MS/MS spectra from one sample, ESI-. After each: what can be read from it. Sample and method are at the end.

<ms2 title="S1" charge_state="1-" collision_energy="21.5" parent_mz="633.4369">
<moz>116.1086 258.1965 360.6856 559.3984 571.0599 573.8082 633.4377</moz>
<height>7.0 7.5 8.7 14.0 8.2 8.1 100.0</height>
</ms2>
Tentative composition C37H61O8-. A better scan would help confirm this. RT 8.7 min.

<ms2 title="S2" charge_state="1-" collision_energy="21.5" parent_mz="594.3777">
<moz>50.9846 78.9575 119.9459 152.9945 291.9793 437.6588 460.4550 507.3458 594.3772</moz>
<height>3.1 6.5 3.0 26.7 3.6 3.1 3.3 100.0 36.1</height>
<ann>"" "" "" "" "" "" "" "C26H52O7P-" "C29H57NO9P- precursor"</ann>
</ms2>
Likely the lipid PS O-23:0 (C29H58NO9P, [M-H]-). RT 8.8 min.

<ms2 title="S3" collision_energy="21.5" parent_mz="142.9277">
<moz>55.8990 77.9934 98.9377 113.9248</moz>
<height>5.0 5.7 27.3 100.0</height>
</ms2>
Likely inorganic or metal-containing ion. RT 8.8 min.

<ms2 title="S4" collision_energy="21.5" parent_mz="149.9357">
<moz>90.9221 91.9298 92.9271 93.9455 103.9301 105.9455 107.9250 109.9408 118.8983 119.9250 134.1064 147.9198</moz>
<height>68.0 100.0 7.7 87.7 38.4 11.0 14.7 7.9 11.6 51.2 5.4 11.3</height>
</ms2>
Likely inorganic or metal-containing ion. RT 8.8 min.

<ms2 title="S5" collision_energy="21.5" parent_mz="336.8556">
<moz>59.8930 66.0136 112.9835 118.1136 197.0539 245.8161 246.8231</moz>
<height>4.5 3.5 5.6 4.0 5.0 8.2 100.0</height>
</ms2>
Likely inorganic or metal-containing ion. A better scan would help confirm this. RT 8.8 min.

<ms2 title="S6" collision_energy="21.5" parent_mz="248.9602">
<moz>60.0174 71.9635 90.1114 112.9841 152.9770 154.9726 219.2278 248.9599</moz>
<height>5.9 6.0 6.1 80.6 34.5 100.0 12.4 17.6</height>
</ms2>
Likely inorganic or metal-containing ion. RT 8.8 min.

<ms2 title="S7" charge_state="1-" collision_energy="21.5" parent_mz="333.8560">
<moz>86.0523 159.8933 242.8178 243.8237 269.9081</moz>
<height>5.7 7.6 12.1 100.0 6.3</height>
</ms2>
Likely inorganic or metal-containing ion. A better scan would help confirm this. RT 8.8 min.

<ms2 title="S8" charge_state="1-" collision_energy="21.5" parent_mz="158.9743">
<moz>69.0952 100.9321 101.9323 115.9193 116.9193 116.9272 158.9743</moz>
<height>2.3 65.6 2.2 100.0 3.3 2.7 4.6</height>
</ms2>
Likely inorganic or metal-containing ion. RT 8.8 min.

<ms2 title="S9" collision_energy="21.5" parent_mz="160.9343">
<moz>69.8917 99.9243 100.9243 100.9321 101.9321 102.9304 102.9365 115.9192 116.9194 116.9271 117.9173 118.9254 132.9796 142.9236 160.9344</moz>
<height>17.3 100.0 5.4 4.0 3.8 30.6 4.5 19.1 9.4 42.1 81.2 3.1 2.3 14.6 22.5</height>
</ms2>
Likely inorganic or metal-containing ion. The spectrum may be mixed. RT 8.8 min.

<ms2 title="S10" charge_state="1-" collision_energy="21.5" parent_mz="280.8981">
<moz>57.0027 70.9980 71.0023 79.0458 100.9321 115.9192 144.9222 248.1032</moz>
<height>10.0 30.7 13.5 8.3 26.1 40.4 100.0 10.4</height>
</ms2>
Likely inorganic or metal-containing ion. RT 8.8 min.

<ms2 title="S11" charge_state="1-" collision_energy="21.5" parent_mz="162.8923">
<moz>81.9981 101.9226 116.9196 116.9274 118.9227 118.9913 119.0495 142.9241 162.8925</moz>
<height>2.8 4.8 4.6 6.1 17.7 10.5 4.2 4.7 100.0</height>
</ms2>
Likely inorganic or metal-containing ion. A better scan would help confirm this. RT 8.8 min.

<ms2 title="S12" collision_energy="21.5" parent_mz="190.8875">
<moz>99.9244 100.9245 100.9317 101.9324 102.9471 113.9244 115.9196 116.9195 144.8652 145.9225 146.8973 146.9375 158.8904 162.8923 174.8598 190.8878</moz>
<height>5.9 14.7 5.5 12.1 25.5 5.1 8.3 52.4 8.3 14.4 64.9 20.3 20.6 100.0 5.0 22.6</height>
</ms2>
Likely inorganic or metal-containing ion. The spectrum may be mixed. RT 8.8 min.

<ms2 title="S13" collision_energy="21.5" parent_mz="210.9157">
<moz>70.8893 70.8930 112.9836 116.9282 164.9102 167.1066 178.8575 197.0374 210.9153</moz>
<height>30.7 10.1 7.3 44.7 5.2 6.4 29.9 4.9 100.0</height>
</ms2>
Likely inorganic or metal-containing ion. RT 8.8 min.

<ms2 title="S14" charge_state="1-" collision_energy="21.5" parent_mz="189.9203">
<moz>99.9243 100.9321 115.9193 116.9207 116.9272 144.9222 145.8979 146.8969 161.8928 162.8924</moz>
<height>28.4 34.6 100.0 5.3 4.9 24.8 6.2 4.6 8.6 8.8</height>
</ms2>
Likely inorganic or metal-containing ion. RT 8.8 min.

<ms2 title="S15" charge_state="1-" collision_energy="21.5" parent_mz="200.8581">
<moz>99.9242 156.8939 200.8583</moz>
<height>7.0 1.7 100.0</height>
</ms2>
Likely inorganic or metal-containing ion. A better scan would help confirm this. RT 8.8 min.

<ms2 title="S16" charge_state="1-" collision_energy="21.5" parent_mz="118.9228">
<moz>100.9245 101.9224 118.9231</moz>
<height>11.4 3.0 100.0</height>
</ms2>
Likely inorganic or metal-containing ion. A better scan would help confirm this. The spectrum may be mixed. RT 8.8 min.

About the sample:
Source: Solanum lycopersicum
Instrument: Thermo Q Exactive Plus Orbitrap
This injection: material: roots; method: C30 reversed phase, negative mode; treatment: hypoxia (48 h waterlogging); extract: isopropanol/chloroform/methanol lipid extraction; strain: Moneymaker; chromatography: Reversed phase; Thermo Accucore C30 (150 x 2.1mm,2.6um)
Dataset: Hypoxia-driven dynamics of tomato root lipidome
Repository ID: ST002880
